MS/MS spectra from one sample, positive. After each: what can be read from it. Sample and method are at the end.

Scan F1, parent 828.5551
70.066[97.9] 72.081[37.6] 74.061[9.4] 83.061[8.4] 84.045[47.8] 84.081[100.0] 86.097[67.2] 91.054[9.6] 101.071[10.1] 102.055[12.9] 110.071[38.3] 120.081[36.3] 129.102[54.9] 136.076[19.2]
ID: Small ions: 120.081 C8H10N+, 110.071 C5H8N3+, 102.055 C4H8NO2+, 101.071 C4H9N2O+, 91.054 C7H7+, 86.097 C5H12N+, 84.081 C5H10N+, 84.045 C4H6NO+, 83.061 C4H7N2+, 74.061 C3H8NO+, 72.081 C4H10N+, 70.066 C4H8N+. Possible markers: 120.081 (phenylalanine immonium), 110.071 (histidine immonium), 86.097 (leucine or isoleucine immonium). Formula: undetermined. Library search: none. RT 367 s.

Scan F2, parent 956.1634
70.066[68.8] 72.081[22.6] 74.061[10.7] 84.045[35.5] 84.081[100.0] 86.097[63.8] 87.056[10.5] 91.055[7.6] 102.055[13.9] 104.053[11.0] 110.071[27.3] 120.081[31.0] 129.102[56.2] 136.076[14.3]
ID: Small ions: 120.081 C8H10N+, 110.071 C5H8N3+, 102.055 C4H8NO2+, 91.055 C7H7+, 87.056 C3H7N2O+, 86.097 C5H12N+, 84.081 C5H10N+, 84.045 C4H6NO+, 74.061 C3H8NO+, 72.081 C4H10N+, 70.066 C4H8N+. Possible markers: 120.081 (phenylalanine immonium), 110.071 (histidine immonium), 86.097 (leucine or isoleucine immonium). Formula: undetermined. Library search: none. RT 367 s.

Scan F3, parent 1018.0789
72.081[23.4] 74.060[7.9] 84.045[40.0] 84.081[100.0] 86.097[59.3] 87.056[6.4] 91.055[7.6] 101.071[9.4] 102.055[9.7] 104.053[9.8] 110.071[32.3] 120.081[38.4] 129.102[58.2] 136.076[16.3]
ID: Small ions: 120.081 C8H10N+, 110.071 C5H8N3+, 102.055 C4H8NO2+, 101.071 C4H9N2O+, 91.055 C7H7+, 87.056 C3H7N2O+, 86.097 C5H12N+, 84.081 C5H10N+, 84.045 C4H6NO+, 74.060 C3H8NO+, 72.081 C4H10N+. Possible markers: 120.081 (phenylalanine immonium), 110.071 (histidine immonium), 86.097 (leucine or isoleucine immonium). Formula: undetermined. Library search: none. RT 367 s.

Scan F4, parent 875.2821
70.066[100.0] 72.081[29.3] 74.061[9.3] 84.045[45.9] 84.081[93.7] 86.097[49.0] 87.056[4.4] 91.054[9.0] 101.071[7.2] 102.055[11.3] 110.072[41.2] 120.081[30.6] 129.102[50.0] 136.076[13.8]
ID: Small ions: 120.081 C8H10N+, 110.072 C5H8N3+, 102.055 C4H8NO2+, 101.071 C4H9N2O+, 91.054 C7H7+, 86.097 C5H12N+, 84.081 C5H10N+, 84.045 C4H6NO+, 74.061 C3H8NO+, 72.081 C4H10N+, 70.066 C4H8N+. Possible markers: 120.081 (phenylalanine immonium), 110.072 (histidine immonium), 86.097 (leucine or isoleucine immonium). Formula: undetermined. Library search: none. RT 369 s.

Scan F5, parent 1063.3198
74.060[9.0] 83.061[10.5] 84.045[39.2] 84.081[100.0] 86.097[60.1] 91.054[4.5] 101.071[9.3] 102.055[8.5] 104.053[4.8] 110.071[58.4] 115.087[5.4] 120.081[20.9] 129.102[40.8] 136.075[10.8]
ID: Small ions: 120.081 C8H10N+, 115.087 C5H11N2O+, 110.071 C5H8N3+, 102.055 C4H8NO2+, 101.071 C4H9N2O+, 86.097 C5H12N+, 84.081 C5H10N+, 84.045 C4H6NO+, 83.061 C4H7N2+, 74.060 C3H8NO+. Possible markers: 120.081 (phenylalanine immonium), 110.071 (histidine immonium), 86.097 (leucine or isoleucine immonium). Formula: undetermined. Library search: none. RT 372 s.

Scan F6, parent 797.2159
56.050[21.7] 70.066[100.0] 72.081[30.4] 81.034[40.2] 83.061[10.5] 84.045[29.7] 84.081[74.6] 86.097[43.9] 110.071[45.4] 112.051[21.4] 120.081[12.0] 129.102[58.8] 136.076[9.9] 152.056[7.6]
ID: Small ions: 129.102 C6H13N2O+, 120.081 C8H10N+, 112.051 C4H6N3O+, 110.071 C5H8N3+, 86.097 C5H12N+, 84.081 C5H10N+, 84.045 C4H6NO+, 83.061 C4H7N2+, 81.034 C5H5O+, 72.081 C4H10N+, 70.066 C4H8N+, 56.050 C3H6N+. Possible markers: 110.071 (histidine immonium), 86.097 (leucine or isoleucine immonium), 84.081 (lysine or pipecolate immonium). Formula: undetermined. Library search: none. RT 375 s.

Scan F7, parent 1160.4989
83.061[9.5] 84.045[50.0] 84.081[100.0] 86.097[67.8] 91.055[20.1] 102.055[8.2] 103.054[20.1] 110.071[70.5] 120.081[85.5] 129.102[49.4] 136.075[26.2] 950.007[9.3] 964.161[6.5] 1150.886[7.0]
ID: Small ions: 120.081 C8H10N+, 110.071 C5H8N3+, 103.054 C8H7+, 102.055 C4H8NO2+, 91.055 C7H7+, 86.097 C5H12N+, 84.081 C5H10N+, 84.045 C4H6NO+, 83.061 C4H7N2+. Possible markers: 120.081 (phenylalanine immonium), 110.071 (histidine immonium), 91.055 (benzyl or tropylium). Formula: undetermined. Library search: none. RT 376 s.

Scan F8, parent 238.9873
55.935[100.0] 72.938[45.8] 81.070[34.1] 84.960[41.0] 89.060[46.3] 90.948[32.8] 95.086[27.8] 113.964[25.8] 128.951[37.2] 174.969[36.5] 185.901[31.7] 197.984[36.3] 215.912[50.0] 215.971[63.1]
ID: Reads as inorganic or metal-containing ion. RT 380 s.

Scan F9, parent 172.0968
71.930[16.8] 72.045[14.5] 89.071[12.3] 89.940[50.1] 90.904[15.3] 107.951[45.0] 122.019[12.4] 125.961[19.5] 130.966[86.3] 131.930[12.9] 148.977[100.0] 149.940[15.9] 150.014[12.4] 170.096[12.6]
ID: Best ion formula, uncertain: C8H14NO3+. This spectrum alone may not be enough to confirm it. Some main peaks are unassigned, so the spectrum may be mixed. RT 405 s.

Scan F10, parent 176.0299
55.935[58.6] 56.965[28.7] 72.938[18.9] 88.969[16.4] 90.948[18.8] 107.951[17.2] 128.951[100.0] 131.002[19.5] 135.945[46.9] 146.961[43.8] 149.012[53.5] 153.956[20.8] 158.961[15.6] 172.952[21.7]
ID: Formula: undetermined. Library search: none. RT 410 s.

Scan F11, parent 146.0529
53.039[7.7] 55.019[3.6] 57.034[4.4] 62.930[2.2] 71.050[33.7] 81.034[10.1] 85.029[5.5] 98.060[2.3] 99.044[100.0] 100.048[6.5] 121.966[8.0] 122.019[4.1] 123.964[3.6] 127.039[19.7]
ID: Ion formula C6H9O4+; adduct and structure open. What was isolated is the M+1 isotope of that ion. RT 418 s.

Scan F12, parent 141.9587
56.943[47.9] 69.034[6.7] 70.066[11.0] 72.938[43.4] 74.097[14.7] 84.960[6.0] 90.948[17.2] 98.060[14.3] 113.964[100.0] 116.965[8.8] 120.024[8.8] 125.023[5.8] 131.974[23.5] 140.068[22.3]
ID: Probably not a sample metabolite as such: iron adduct ion, FeC3H4NO2+. RT 450 s.

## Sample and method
Organism: Mus musculus
MS platform: Q Exactive Plus
Study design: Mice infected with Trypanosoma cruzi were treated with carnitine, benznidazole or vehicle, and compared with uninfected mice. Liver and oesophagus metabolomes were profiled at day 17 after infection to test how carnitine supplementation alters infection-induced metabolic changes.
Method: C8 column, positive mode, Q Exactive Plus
Health: acute Chagas disease
Treatment: infected, vehicle (water)
Material: oesophagus
Strain: C3H/HeJ
Time: 17 days after infection
Dataset: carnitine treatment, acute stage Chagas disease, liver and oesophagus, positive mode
